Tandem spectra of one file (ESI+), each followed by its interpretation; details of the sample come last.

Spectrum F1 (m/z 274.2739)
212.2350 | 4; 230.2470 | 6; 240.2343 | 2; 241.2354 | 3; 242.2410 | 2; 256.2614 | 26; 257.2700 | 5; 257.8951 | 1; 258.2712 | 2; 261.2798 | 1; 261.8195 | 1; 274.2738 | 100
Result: Composition C16H36NO2+; not identified further. This scan alone may not settle the call. Observed at 319 s.

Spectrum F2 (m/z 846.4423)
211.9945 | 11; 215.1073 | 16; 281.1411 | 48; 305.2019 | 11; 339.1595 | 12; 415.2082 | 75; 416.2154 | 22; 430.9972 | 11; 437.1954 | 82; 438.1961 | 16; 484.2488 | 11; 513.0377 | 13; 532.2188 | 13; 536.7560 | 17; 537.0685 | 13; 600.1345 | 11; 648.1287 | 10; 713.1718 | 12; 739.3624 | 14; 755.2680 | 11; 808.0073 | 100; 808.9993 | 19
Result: Ion formula probably C48H64NO12+. Another ion of the same compound would help confirm this. Observed at 351 s.

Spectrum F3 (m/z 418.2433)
173.0800 | 100 C8H13O4+; 173.1150 | 6; 174.0851 | 10; 175.1110 | 5 C12H15O+; 211.1245 | 5; 221.0867 | 13; 240.9666 | 8; 255.1584 | 54 C14H23O4+; 256.1604 | 7; 257.1621 | 6; 273.0832 | 5; 273.1676 | 39; 288.0309 | 5; 313.7939 | 7; 316.9525 | 6; 317.1501 | 6; 325.1391 | 5; 336.0576 | 5; 339.1814 | 5 C18H27O6+ (loss of C2H9NO2); 359.2241 | 6; 401.2185 | 80 C20H33O8+ (loss of NH3); 402.2159 | 23
Result: Ion formula probably C20H36NO8+. This scan alone may not settle the call. Observed at 353 s.

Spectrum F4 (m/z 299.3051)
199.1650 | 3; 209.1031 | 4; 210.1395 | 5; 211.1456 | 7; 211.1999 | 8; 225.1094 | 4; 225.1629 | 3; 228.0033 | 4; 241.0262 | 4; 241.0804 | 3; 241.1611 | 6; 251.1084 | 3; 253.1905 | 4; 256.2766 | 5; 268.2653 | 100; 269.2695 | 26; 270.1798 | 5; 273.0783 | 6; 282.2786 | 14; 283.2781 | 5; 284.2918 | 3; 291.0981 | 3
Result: Composition C18H39N2O+; not identified further. This scan alone may not settle the call. Observed at 356 s.

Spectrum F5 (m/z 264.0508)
166.9841 | 6; 167.9940 | 100 C7H6NS2+ (loss of C6H8O); 168.0237 | 15; 168.0699 | 8; 168.9982 | 34; 169.0447 | 8; 169.9916 | 15; 200.0435 | 3; 202.0665 | 7; 204.0751 | 7; 205.1192 | 7; 209.0606 | 10; 231.0701 | 13 C13H13NOS+•
Result: Ion formula probably C13H14NOS2+. This scan alone may not settle the call. Observed at 358 s.
Structure candidates for C13H13NOS2 [M+H]+, most likely first: 2-(1,3-benzothiazol-2-ylsulfanyl)cyclohexan-1-one, O=C1CCCCC1Sc1nc2ccccc2s1 (0.29); other (0.71)

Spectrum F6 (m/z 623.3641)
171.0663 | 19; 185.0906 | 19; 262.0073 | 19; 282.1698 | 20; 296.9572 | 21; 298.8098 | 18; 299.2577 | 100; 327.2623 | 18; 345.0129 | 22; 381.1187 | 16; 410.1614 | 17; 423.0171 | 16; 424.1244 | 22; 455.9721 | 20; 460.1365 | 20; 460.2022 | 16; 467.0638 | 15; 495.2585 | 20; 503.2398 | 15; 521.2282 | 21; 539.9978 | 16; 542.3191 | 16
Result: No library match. No formula scored well. Precursor loses C12H20O10 to 299.2577. Observed at 358 s.

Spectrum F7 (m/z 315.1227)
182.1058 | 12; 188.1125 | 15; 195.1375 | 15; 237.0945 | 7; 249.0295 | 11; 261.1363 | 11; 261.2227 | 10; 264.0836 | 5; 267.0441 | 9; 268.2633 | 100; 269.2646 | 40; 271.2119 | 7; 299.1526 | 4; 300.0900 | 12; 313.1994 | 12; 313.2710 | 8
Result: Ion formula probably C18H19O5+. This scan alone may not settle the call. Much of the strong signal is not assigned to this ion. Observed at 363 s.

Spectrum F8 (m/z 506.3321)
175.1116 | 6 C12H15O+; 193.1201 | 6; 211.1326 | 100 C12H19O3+; 212.1362 | 7; 213.1315 | 4; 214.0949 | 5; 221.0922 | 7; 229.1435 | 34 C12H21O4+; 230.1448 | 11; 243.1599 | 4; 245.1521 | 6; 257.1020 | 4; 261.1725 | 5; 303.1049 | 4; 315.1529 | 5; 322.1717 | 4; 339.1810 | 10; 347.0821 | 4; 371.2049 | 6; 424.9814 | 5; 427.1682 | 9; 427.3918 | 7
Result: Ion formula probably C25H48NO9+. Observed at 374 s.

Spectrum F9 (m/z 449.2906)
199.1221 | 24 C13H15N2+; 203.1452 | 5; 225.1012 | 17 C14H13N2O+; 242.1306 | 29 C16H18O2+•; 243.1326 | 6; 255.8812 | 3; 268.1077 | 26 C15H14N3O2+; 269.1123 | 8; 285.1322 | 3; 297.1863 | 4; 303.1478 | 3; 304.1578 | 4; 324.2083 | 63; 325.2077 | 22; 326.2107 | 3; 350.1833 | 62; 351.1913 | 12; 353.2469 | 100 C24H33O2+ (loss of C3H4N4); 353.3009 | 3; 354.2699 | 5; 367.2109 | 10 C21H27N4O2+ (loss of C6H10); 446.3381 | 4
Result: [M+H]+ of C27H36N4O2; best candidate, uncertain: O=C(Nc1ccc(Cc2ccc(NC(=O)NC3CCCCC3)cc2)cc1)NC1CCCCC1. Observed at 378 s.
Structure candidates for C27H36N4O2 [M+H]+, most likely first: O=C(Nc1ccc(Cc2ccc(NC(=O)NC3CCCCC3)cc2)cc1)NC1CCCCC1 (0.56); other (0.44)

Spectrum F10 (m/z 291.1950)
198.2257 | 3; 219.1723 | 2; 233.1525 | 15 C15H21O2+ (loss of C3H6O); 234.1586 | 4; 249.1844 | 100 C16H25O2+ (loss of C2H2O); 250.1850 | 13; 291.1944 | 2 C18H27O3+ (precursor)
Result: Composition C18H27O3+; not identified further. This scan alone may not settle the call. Observed at 380 s.
Structure candidates, most likely first: COC(=O)CC(O)c1cc(C(C)(C)C)c(O)c(C(C)(C)C)c1 as [M+H-H2O]+ (0.07); 1-(3,5-ditert-butyl-4-hydroxyphenyl)butane-1,3-dione, CC(=O)CC(=O)c1cc(C(C)(C)C)c(O)c(C(C)(C)C)c1 as [M+H]+ (0.04); other (0.89)

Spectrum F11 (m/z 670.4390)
187.1096 | 13 C11H13N3+•; 206.0851 | 11; 211.1082 | 9 C10H15N2O3+; 222.1141 | 8; 224.1325 | 8; 231.1737 | 17 C16H23O+; 256.1230 | 8; 257.1331 | 7; 266.2096 | 100 C14H26N4O+•; 268.2356 | 11; 294.1524 | 12; 307.2390 | 8 C18H31N2O2+; 317.2205 | 21; 335.2356 | 49 C24H31O+; 343.0910 | 8; 371.1909 | 8 C16H27N4O6+; 394.2733 | 11; 404.2618 | 11; 405.2557 | 8; 422.2641 | 18 C22H36N3O5+; 451.0658 | 8; 637.9077 | 9
Result: Ion formula probably C33H60N5O9+. This scan alone may not settle the call. Observed at 380 s.
Structure candidates for C33H59N5O9 [M+H]+, most likely first: Stephensiolide I, CCCCCCCCCCCC(=O)NC1C(=O)NC(CO)C(=O)NC(CO)C(=O)NC(C(C)C)C(=O)NC(C(C)CC)C(=O)OC1C (0.24); other (0.76)

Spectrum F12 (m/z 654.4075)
187.1135 | 14; 199.1577 | 18; 236.2037 | 27; 242.1620 | 15; 256.1288 | 37 C11H18N3O4+; 261.1056 | 14 C8H15N5O5+•; 264.1956 | 87 C16H26NO2+; 266.2069 | 14 C11H28N3O4+; 274.1393 | 23 C11H20N3O5+; 282.2023 | 35 C11H28N3O5+; 305.2236 | 17; 323.2334 | 64 C18H31N2O3+; 333.2179 | 26 C19H29N2O3+; 351.2272 | 20 C19H31N2O4+; 373.2172 | 17 C14H33N2O9+; 391.2275 | 15; 402.2400 | 49; 420.2491 | 100 C22H34N3O5+; 421.2578 | 24 C24H37O6+; 438.2563 | 47 C17H36N5O8+; 456.2690 | 19 C22H38N3O7+; 599.2567 | 14
Result: Ion formula probably C32H56N5O9+. Observed at 387 s.
Structure candidates for C32H55N5O9 [M+H]+, most likely first: Stephensiolide E, CCCCCCC=CCCCC(=O)NC1C(=O)NC(CO)C(=O)NC(CO)C(=O)NC(C(C)C)C(=O)NC(C(C)C)C(=O)OC1C (0.37); other (0.63)

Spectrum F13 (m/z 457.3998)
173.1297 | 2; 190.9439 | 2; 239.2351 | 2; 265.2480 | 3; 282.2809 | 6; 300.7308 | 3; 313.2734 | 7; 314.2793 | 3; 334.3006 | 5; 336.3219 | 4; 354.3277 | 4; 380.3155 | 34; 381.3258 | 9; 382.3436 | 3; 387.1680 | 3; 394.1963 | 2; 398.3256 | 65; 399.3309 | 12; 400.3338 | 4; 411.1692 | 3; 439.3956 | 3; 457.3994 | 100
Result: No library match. Tentative formulas, best first: C26H53N2O4+ (score 0.13, explains 37%). Precursor loses C3H9N to 398.3256. Observed at 389 s.

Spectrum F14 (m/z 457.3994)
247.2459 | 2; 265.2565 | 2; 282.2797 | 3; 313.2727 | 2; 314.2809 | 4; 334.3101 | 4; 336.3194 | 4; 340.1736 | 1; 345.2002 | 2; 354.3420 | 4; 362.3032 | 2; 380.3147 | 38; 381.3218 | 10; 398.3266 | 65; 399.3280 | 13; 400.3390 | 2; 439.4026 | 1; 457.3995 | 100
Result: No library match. Tentative formulas, best first: C26H53N2O4+ (score 0.43, explains 50%). Precursor loses C3H9N to 398.3266. Observed at 390 s.

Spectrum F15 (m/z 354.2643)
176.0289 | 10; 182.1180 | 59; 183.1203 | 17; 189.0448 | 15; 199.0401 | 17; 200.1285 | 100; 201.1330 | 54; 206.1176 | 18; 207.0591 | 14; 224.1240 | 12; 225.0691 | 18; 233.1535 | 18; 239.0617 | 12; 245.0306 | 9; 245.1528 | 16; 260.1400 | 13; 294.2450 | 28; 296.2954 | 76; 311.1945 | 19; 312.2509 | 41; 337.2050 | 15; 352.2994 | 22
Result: Composition C20H36NO4+; not identified further. Much of the strong signal is not assigned to this ion. Observed at 398 s.

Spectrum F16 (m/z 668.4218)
231.1710 | 27 C11H23N2O3+; 236.1971 | 22 C10H26N3O3+; 254.2111 | 12 C15H28NO2+; 256.1285 | 34 C11H18N3O4+; 264.1964 | 100 C16H26NO2+; 282.2072 | 50 C16H28NO3+; 283.2100 | 14; 323.2313 | 41; 327.2909 | 54 C23H37N+•; 333.2145 | 37; 334.2235 | 15; 351.2230 | 30 C14H31N4O6+; 352.2310 | 12; 392.2530 | 11 C21H34N3O4+; 402.2357 | 44; 403.2375 | 10; 420.2453 | 98 C17H34N5O7+; 421.2488 | 23; 438.2614 | 51; 439.2634 | 10; 509.3378 | 15 C31H45N2O4+; 519.3149 | 17
Result: Tentatively Stephensiolide F, CCCCCCC=CCCCC(=O)NC1C(=O)NC(CO)C(=O)NC(CO)C(=O)NC(C(C)C)C(=O)NC(C(C)CC)C(=O)OC1C or a related isomer (C33H57N5O9, [M+H]+). Observed at 401 s.
Structure candidates for C33H57N5O9 [M+H]+, most likely first: Stephensiolide F, CCCCCCC=CCCCC(=O)NC1C(=O)NC(CO)C(=O)NC(CO)C(=O)NC(C(C)C)C(=O)NC(C(C)CC)C(=O)OC1C (0.27); other (0.73)

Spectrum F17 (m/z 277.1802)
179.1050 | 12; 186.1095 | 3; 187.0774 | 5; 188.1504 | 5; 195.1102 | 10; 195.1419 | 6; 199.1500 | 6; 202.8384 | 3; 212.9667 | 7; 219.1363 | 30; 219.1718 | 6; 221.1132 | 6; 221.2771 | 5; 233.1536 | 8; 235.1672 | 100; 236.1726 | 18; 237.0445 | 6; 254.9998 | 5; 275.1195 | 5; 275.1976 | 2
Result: Composition C17H25O3+; not identified further. This scan alone may not settle the call. Observed at 406 s.

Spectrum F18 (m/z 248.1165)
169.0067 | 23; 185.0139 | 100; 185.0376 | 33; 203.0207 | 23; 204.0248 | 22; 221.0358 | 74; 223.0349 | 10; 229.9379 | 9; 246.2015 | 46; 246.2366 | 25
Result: Ion formula probably C10H19ClN3O2+. This scan alone may not settle the call. Much of the strong signal is not assigned to this ion. Observed at 410 s.

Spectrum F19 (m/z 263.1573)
176.0511 | 4; 199.0614 | 5; 205.0801 | 3; 207.0954 | 100 C11H15N2S+ (loss of C4H8); 208.0998 | 4; 223.1658 | 3; 260.8695 | 5; 261.1211 | 2; 263.1570 | 84 C15H23N2S+ (precursor)
Result: Ion formula probably C15H23N2S+. Observed at 412 s.

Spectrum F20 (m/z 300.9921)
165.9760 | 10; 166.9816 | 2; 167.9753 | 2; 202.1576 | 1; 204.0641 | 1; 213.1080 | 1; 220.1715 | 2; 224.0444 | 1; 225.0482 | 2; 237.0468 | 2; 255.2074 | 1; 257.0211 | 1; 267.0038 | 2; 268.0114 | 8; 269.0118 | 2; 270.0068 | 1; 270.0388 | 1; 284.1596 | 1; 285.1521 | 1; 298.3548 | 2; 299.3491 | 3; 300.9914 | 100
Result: Composition C14H9N2S3+; not identified further. This scan alone may not settle the call. Observed at 413 s.

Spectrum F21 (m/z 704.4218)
184.0722 | 3; 191.1276 | 4 C9H19O4+; 282.1947 | 3 C16H25N3Na+; 335.1234 | 7; 341.3111 | 4; 348.7713 | 3; 359.1935 | 3; 361.2142 | 4; 415.2783 | 3; 422.2639 | 3; 434.1622 | 3 C17H25N5NaO7+; 438.2568 | 3; 452.9620 | 3; 455.1008 | 3; 518.7537 | 4; 523.9048 | 6; 591.3381 | 14; 592.3427 | 6; 603.8441 | 4; 660.3997 | 5; 687.4116 | 3; 704.4168 | 100 C34H59N5NaO9+ (precursor)
Result: Ion formula probably C34H59N5NaO9+. Another ion of the same compound would help confirm this. Observed at 417 s.

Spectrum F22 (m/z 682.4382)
231.1683 | 19; 250.2189 | 18; 256.1281 | 42 C11H18N3O4+; 264.1958 | 26 C16H26NO2+; 278.2106 | 100 C17H28NO2+; 279.2150 | 19; 296.2238 | 52 C20H28N2+•; 337.2521 | 27 C24H33O+; 347.2343 | 35 C23H29N3+•; 351.2299 | 32; 365.2440 | 62 C20H33N2O4+; 405.2274 | 18 C23H33O6+; 406.2712 | 20; 416.2537 | 57 C23H34N3O4+; 417.2639 | 22 C25H37O5+; 420.2522 | 31 C24H36O6+•; 434.2615 | 85 C18H36N5O7+; 435.2651 | 27; 452.2715 | 59 C18H38N5O8+; 470.2802 | 17 C18H40N5O9+; 505.3344 | 19; 523.3508 | 22
Result: Likely formula C34H59N5O9 ([M+H]+, ion C34H60N5O9+). Observed at 418 s.
Structure candidates for C34H59N5O9 [M+H]+, most likely first: Stephensiolide H, CCCCCCCC=CCCCC(=O)NC1C(=O)NC(CO)C(=O)NC(CO)C(=O)NC(C(C)C)C(=O)NC(C(C)CC)C(=O)OC1C (0.38); other (0.62)

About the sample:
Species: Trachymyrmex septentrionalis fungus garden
Instrument: maXis
Extract: dichloromethane/methanol
Method: C18 reversed phase, ESI, maXis Q-TOF
Material: fungus garden
Data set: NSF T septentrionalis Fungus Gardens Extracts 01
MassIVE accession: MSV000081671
